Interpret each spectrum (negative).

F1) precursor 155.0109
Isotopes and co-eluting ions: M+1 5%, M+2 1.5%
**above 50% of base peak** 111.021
Precursor loses CO2 to 111.021. Tentative composition C3H8O5P-. A better scan would help confirm this. It comes off at 515 s. CE 53.

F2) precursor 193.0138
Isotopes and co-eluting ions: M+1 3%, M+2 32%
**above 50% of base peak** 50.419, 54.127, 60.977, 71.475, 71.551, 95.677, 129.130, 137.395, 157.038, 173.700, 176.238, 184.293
Tentative composition C9H5O5-. Some main peaks are unassigned, so the spectrum may be mixed. It comes off at 519 s. CE 53.

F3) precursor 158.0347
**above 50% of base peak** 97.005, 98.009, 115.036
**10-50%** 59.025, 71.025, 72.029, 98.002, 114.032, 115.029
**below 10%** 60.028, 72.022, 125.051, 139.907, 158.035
Not annotated. The spectrum may be mixed. It comes off at 519 s. CE 53.

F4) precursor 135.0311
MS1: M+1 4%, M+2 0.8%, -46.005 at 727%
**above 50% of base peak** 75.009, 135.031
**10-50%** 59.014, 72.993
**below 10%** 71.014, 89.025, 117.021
No confident match or formula. It comes off at 521 s. CE 53.

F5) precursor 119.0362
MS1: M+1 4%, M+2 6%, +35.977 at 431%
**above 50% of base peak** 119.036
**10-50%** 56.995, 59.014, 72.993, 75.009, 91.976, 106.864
Tentative composition C5H3N4-. Another ion of the same compound would help confirm this. Some main peaks are unassigned, so the spectrum may be mixed. It comes off at 522 s. CE 53.

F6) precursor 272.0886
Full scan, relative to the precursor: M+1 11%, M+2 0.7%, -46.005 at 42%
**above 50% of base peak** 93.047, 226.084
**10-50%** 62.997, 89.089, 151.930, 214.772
Precursor loses CH2O2 to 226.084. Tentative composition C10H14N3O6-. It comes off at 522 s. CE 53.

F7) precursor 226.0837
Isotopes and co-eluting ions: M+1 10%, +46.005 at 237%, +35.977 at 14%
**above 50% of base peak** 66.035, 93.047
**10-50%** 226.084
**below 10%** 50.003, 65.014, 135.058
Likely Deoxycytidine, N=c1ccn(C2CC(O)C(CO)O2)c(O)n1 (C9H13N3O4, [M-H]-). Class: Pyrimidine nucleosides. It comes off at 522 s. CE 53.
Structure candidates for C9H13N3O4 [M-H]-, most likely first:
  Deoxycytidine, N=c1ccn(C2CC(O)C(CO)O2)c(O)n1 0.89
  not listed 0.11

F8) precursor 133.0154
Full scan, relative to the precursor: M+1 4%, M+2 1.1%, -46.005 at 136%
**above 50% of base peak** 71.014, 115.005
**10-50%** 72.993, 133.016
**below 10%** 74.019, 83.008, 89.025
Precursor loses H2O to 115.005. It comes off at 525 s. CE 53.

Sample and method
Organism: Rattus norvegicus
Acquired on: Thermo Q Exactive Orbitrap
This injection: material: serum; treatment: vehicle (saline); time: 3 weeks treatment; health: control (group housed); chromatography: HILIC; SeQuant ZIC-HILIC (150 x 2.1mm,5um); group: Control
Study: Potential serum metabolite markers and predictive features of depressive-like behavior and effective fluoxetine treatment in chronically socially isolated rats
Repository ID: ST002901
